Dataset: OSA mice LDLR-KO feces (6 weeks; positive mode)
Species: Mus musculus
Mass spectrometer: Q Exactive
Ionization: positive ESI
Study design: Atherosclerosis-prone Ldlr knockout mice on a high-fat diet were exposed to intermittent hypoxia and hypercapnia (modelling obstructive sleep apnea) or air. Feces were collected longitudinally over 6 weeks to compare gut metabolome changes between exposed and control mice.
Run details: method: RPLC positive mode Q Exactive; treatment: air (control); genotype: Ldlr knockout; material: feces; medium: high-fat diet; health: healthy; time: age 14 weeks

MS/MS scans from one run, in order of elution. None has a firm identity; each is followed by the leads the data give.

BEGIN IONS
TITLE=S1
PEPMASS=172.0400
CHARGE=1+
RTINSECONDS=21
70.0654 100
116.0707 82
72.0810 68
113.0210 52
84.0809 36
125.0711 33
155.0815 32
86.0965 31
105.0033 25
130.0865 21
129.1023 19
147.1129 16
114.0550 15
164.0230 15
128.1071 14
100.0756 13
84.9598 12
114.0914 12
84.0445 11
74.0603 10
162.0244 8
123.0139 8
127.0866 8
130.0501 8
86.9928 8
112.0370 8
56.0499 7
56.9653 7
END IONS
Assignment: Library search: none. No confident formula.

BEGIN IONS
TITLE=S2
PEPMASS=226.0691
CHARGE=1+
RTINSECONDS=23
226.0683 100 precursor
112.0506 96
110.0714 68
204.0182 37
128.0320 27 C3H7NNaO3+
116.0707 24 C5H10NO2+
222.0286 22
84.0809 22 C5H10N+
156.0768 17
167.0543 17
70.0654 17 C4H8N+
104.9924 16
84.0445 16 C4H6NO+
90.9766 14
137.0460 13
72.0810 12 C4H10N+
158.0125 11
204.0715 11
148.0371 9 C6H7NNaO2+
140.0021 8
120.0810 8
209.1283 8
186.0080 8
209.1034 7
86.0965 7 C5H12N+
196.1261 7
129.1024 7
186.0615 6
END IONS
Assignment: Ion formula probably C8H13NNaO5+. This ion alone may not settle the call.

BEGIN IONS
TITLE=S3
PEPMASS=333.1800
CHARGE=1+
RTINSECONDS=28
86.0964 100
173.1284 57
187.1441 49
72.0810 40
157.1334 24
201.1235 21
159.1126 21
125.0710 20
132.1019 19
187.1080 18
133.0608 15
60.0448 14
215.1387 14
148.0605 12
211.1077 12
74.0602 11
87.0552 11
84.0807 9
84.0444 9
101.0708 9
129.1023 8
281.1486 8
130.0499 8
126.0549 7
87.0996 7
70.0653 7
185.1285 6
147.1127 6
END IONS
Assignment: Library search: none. Candidate ion formulas, none certain: C18H25N2O4+ 0.31. Fragments with one fitting formula: 130.0499 C5H8NO3+, 101.0708 C4H9N2O+, 87.0552 C3H7N2O+, 86.0964 C5H12N+, 84.0807 C5H10N+, 84.0444 C4H6NO+, 74.0602 C3H8NO+, 72.0810 C4H10N+, 70.0653 C4H8N+, 60.0448 C2H6NO+. Possible markers: 86.0964 (leucine or isoleucine immonium).

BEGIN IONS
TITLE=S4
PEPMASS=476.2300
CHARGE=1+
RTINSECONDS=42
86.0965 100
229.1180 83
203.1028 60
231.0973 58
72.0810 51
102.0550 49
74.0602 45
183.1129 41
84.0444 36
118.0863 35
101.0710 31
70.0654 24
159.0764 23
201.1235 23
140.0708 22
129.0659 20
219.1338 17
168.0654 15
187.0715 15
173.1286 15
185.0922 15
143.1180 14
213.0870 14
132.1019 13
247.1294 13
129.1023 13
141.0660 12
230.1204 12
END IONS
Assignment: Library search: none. No confident formula. Fragments with one fitting formula: 118.0863 C5H12NO2+, 102.0550 C4H8NO2+, 101.0710 C4H9N2O+, 86.0965 C5H12N+, 84.0444 C4H6NO+, 74.0602 C3H8NO+, 72.0810 C4H10N+, 70.0654 C4H8N+. Possible markers: 86.0965 (leucine or isoleucine immonium), 84.0444 (glutamate or glutamine fragment), 70.0654 (proline immonium).

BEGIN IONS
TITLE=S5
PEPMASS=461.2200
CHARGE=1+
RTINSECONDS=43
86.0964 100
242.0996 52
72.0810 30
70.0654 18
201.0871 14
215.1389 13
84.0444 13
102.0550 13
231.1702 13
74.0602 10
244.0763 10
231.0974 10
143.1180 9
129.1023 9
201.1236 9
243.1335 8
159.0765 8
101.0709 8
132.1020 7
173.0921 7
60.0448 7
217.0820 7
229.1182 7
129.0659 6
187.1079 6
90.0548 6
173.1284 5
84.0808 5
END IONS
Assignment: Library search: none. No confident formula. Fragments with one fitting formula: 102.0550 C4H8NO2+, 101.0709 C4H9N2O+, 90.0548 C3H8NO2+, 86.0964 C5H12N+, 84.0808 C5H10N+, 84.0444 C4H6NO+, 74.0602 C3H8NO+, 72.0810 C4H10N+, 70.0654 C4H8N+, 60.0448 C2H6NO+. Possible markers: 86.0964 (leucine or isoleucine immonium), 70.0654 (proline immonium).

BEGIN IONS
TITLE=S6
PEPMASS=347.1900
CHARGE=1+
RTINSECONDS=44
86.0964 100 C5H12N+
189.0871 40 C7H13N2O4+
201.1235 40 C9H17N2O3+
72.0810 40 C4H10N+
217.0818 36 C8H13N2O5+
132.1020 26 C6H14NO2+
185.1649 24 C10H21N2O+
171.0763 22 C7H11N2O3+
60.0448 21 C2H6NO+
74.0602 18 C3H8NO+
173.1284 18 C8H17N2O2+
216.0979 16 C8H14N3O4+
126.0550 15 C6H8NO2+
154.0499 14 C7H8NO3+
295.1640 12
70.0653 12 C4H8N+
105.0649 10 C3H9N2O2+
84.0444 10 C4H6NO+
183.1129 10 C9H15N2O2+
118.0863 9 C5H12NO2+
102.0549 9 C4H8NO2+
84.0808 8 C5H10N+
213.1597 8 C11H21N2O2+
186.1124 7 C9H16NO3+
87.0997 7
150.0913 7 C9H12NO+
129.0658 7 C5H9N2O2+
144.0656 7 C6H10NO3+
END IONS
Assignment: Likely formula C14H26N4O6 ([M+H]+, ion C14H27N4O6+).

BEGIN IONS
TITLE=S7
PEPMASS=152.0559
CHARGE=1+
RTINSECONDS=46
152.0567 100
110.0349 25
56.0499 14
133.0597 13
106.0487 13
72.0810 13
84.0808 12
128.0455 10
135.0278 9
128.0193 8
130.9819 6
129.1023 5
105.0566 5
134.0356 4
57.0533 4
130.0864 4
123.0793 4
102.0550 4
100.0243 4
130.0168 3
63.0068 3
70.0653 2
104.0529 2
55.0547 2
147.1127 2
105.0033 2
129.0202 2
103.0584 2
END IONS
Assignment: Composition C5H6N5O+; not identified further.

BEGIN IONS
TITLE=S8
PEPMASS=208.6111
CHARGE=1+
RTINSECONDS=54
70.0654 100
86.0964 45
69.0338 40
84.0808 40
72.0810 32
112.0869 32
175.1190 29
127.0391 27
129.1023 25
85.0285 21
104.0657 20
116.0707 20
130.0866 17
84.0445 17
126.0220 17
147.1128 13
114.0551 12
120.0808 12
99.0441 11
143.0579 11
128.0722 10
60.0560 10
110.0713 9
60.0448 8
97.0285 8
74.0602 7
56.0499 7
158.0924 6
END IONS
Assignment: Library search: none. No confident formula.

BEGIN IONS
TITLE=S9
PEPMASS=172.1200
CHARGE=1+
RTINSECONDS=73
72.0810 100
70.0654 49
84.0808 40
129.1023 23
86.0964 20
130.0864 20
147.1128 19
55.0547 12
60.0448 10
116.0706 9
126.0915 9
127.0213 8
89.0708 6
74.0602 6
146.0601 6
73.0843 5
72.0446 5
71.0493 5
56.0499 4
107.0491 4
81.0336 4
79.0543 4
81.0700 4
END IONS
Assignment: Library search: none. Candidate ion formulas, none certain: C6H14N5O+ 0.08. Fragments with one fitting formula: 116.0706 C5H10NO2+, 89.0708 C3H9N2O+.

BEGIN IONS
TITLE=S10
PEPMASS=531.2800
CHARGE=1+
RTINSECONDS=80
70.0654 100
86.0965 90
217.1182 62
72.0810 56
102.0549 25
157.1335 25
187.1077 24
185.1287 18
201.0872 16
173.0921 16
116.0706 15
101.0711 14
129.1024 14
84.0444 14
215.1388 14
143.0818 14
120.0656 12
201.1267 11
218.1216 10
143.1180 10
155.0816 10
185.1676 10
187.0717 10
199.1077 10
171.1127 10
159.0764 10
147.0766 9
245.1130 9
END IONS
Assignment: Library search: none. No confident formula. Fragments with one fitting formula: 120.0656 C4H10NO3+, 116.0706 C5H10NO2+, 102.0549 C4H8NO2+, 101.0711 C4H9N2O+, 86.0965 C5H12N+, 84.0444 C4H6NO+, 72.0810 C4H10N+, 70.0654 C4H8N+. Possible markers: 86.0965 (leucine or isoleucine immonium), 70.0654 (proline immonium).

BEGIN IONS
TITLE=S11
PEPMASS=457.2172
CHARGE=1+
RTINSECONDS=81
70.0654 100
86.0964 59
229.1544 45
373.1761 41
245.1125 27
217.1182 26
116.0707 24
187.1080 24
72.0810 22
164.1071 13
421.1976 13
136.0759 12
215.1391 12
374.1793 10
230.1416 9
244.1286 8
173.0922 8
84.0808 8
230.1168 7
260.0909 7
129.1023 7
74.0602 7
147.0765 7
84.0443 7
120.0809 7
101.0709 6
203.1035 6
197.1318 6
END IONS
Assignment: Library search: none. Candidate ion formulas, none certain: C21H33N2O9+ 0.15. Mass differences fit 2 H2O to 421.1976. Fragments with one fitting formula: 120.0809 C8H10N+, 116.0707 C5H10NO2+, 101.0709 C4H9N2O+, 86.0964 C5H12N+, 84.0808 C5H10N+, 84.0443 C4H6NO+, 74.0602 C3H8NO+, 72.0810 C4H10N+, 70.0654 C4H8N+. Possible markers: 86.0964 (leucine or isoleucine immonium), 70.0654 (proline immonium).

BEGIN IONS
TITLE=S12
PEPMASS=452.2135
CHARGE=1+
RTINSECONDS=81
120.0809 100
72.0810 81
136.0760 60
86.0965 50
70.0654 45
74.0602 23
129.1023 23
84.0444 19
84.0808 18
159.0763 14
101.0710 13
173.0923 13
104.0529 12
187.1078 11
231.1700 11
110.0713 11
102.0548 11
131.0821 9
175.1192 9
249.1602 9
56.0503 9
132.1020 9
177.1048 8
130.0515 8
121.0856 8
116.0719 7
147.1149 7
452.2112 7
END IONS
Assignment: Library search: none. Candidate ion formulas, none certain: C20H30N5O7+ 0.28. Fragments with one fitting formula: 120.0809 C8H10N+, 116.0719 C5H10NO2+, 102.0548 C4H8NO2+, 101.0710 C4H9N2O+, 86.0965 C5H12N+, 84.0808 C5H10N+, 84.0444 C4H6NO+, 74.0602 C3H8NO+, 72.0810 C4H10N+, 70.0654 C4H8N+, 56.0503 C3H6N+. Possible markers: 120.0809 (phenylalanine immonium), 86.0965 (leucine or isoleucine immonium), 84.0808 (lysine or pipecolate immonium).

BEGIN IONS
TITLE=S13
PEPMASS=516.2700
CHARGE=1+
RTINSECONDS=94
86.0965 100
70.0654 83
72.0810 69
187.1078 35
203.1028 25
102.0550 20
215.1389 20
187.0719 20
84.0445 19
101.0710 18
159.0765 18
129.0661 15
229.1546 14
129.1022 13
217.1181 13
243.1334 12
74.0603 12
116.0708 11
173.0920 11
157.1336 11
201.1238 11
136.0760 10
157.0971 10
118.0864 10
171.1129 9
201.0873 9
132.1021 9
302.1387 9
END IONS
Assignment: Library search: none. No confident formula. Fragments with one fitting formula: 118.0864 C5H12NO2+, 116.0708 C5H10NO2+, 102.0550 C4H8NO2+, 101.0710 C4H9N2O+, 86.0965 C5H12N+, 84.0445 C4H6NO+, 74.0603 C3H8NO+, 72.0810 C4H10N+, 70.0654 C4H8N+. Possible markers: 86.0965 (leucine or isoleucine immonium), 84.0445 (glutamate or glutamine fragment), 70.0654 (proline immonium).

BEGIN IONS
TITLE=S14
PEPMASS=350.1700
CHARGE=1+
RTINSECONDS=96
120.0809 100 C8H10N+
86.0965 91 C5H12N+
72.0810 68 C4H10N+
70.0654 61 C4H8N+
136.0760 56 C8H10NO+
129.1024 22 C6H13N2O+
84.0809 21 C5H10N+
143.1180 19 C7H15N2O+
84.0445 17 C4H6NO+
203.1028 17 C8H15N2O4+
166.0863 17 C9H12NO2+
207.1132 17 C11H15N2O2+
160.0790 15
235.1074 14 C12H15N2O3+
74.0603 14 C3H8NO+
141.0661 14 C6H9N2O2+
159.0764 13 C6H11N2O3+
104.0529 13
116.0707 13 C5H10NO2+
249.1598 12 C14H21N2O2+
102.0550 12 C4H8NO2+
110.0714 11 C5H8N3+
217.0977 11 C12H13N2O2+
290.1593 11
147.1129 11 C6H15N2O2+
205.1006 11 C16H13+
187.0717 10 C7H11N2O4+
263.1025 10 C13H15N2O4+
END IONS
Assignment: Likely formula C17H23N3O5 ([M+H]+, ion C17H24N3O5+).

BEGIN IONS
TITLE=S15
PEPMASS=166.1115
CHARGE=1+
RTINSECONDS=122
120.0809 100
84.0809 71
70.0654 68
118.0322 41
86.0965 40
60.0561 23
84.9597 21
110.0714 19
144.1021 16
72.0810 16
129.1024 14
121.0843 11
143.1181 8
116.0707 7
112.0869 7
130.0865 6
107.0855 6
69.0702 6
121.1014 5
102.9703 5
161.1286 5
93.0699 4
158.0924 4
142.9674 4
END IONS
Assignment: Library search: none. No confident formula. Fragments with one fitting formula: 121.1014 C9H13+, 120.0809 C8H10N+, 107.0855 C8H11+, 86.0965 C5H12N+, 72.0810 C4H10N+. Possible markers: 120.0809 (phenylalanine immonium), 86.0965 (leucine or isoleucine immonium).

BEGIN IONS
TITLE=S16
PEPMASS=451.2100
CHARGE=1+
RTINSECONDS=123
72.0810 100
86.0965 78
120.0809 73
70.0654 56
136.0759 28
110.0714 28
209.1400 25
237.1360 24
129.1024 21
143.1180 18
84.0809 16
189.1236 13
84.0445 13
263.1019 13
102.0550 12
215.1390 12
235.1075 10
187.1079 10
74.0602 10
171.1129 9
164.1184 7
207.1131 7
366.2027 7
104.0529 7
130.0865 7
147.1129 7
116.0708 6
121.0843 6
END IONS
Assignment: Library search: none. No confident formula. Fragments with one fitting formula: 120.0809 C8H10N+, 116.0708 C5H10NO2+, 102.0550 C4H8NO2+, 86.0965 C5H12N+, 84.0809 C5H10N+, 84.0445 C4H6NO+, 74.0602 C3H8NO+, 72.0810 C4H10N+, 70.0654 C4H8N+. Possible markers: 120.0809 (phenylalanine immonium), 86.0965 (leucine or isoleucine immonium), 84.0809 (lysine or pipecolate immonium).

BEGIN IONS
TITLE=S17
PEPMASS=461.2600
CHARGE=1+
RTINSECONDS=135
86.0965 100 C5H12N+
70.0654 47 C4H8N+
72.0810 22 C4H10N+
136.0759 16 C8H10NO+
74.0603 14 C3H8NO+
187.1079 14 C8H15N2O3+
215.1390 14 C10H19N2O3+
201.1236 11 C9H17N2O3+
229.1543 11 C11H21N2O3+
129.1023 10 C6H13N2O+
120.0809 10 C8H10N+
173.1286 9 C8H17N2O2+
110.0714 7 C5H8N3+
229.1187 7 C10H17N2O4+
84.0808 7 C5H10N+
187.1442 7 C9H19N2O2+
87.0997 7
84.0445 7 C4H6NO+
233.1491 6 C10H21N2O4+
102.0550 6 C4H8NO2+
199.1808 6 C11H23N2O+
183.1129 5 C9H15N2O2+
116.0707 5 C5H10NO2+
263.1750 5 C15H23N2O2+
219.1332 5 C9H19N2O4+
132.1021 5 C6H14NO2+
101.0710 4 C4H9N2O+
243.1335 4 C11H19N2O4+
END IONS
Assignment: Likely formula C20H36N4O8 ([M+H]+, ion C20H37N4O8+). A better scan would help confirm this.

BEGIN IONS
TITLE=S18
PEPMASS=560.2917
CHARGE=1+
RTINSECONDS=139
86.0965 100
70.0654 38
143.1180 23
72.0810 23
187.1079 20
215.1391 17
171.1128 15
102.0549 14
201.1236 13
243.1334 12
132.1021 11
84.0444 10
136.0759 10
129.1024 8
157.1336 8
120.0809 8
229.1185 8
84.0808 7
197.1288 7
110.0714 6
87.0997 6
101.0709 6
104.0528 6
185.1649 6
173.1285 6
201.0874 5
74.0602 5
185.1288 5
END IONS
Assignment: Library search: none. No confident formula. Fragments with one fitting formula: 120.0809 C8H10N+, 102.0549 C4H8NO2+, 101.0709 C4H9N2O+, 86.0965 C5H12N+, 84.0808 C5H10N+, 84.0444 C4H6NO+, 74.0602 C3H8NO+, 72.0810 C4H10N+, 70.0654 C4H8N+. Possible markers: 86.0965 (leucine or isoleucine immonium), 70.0654 (proline immonium).

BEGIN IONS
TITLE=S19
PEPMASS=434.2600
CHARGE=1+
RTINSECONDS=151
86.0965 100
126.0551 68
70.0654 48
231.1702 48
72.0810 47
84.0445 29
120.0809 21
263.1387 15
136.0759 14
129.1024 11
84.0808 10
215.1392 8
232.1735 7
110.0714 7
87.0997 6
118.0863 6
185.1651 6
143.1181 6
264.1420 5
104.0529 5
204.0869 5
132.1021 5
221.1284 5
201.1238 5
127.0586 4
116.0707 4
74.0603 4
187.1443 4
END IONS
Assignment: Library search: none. No confident formula. Fragments with one fitting formula: 120.0809 C8H10N+, 118.0863 C5H12NO2+, 86.0965 C5H12N+, 84.0808 C5H10N+, 84.0445 C4H6NO+, 72.0810 C4H10N+, 70.0654 C4H8N+. Possible markers: 120.0809 (phenylalanine immonium), 86.0965 (leucine or isoleucine immonium), 84.0445 (glutamate or glutamine fragment).
